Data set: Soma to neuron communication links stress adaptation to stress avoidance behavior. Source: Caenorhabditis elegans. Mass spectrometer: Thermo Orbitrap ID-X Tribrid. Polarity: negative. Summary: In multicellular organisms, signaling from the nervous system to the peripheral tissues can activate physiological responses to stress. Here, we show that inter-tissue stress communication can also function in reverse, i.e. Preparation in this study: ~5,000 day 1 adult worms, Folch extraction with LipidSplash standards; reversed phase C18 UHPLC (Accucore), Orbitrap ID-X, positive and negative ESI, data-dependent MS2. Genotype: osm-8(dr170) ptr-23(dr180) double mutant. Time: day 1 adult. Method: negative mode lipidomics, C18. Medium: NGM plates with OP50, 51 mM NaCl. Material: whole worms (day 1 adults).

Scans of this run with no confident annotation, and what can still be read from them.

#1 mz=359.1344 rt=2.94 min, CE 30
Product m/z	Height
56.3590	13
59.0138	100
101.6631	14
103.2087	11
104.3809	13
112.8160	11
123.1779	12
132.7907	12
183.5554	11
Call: The ion is C16H23O9-. This scan alone may not settle the call. Estimated probability 0.95. The spectrum may be mixed.
Peak formulas, by exact mass: 59.0138 C2H3O2-

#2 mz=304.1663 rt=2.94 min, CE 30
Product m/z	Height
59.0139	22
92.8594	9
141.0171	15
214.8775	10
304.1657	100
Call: Best ion formula, uncertain: C16H22N3O3-. Another ion of the same compound would help confirm this. Estimated probability 0.85.
Peak formulas, by exact mass: 304.1657 precursor; 141.0171 C4H3N3O3-•; 59.0139 C2H3O2-

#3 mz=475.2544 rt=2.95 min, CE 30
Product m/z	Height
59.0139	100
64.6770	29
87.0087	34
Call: Best ion formula, uncertain: C23H39O10-. Estimated probability 0.66. The spectrum may be mixed.
Peak formulas, by exact mass: 87.0087 C3H3O3-; 59.0139 C2H3O2-
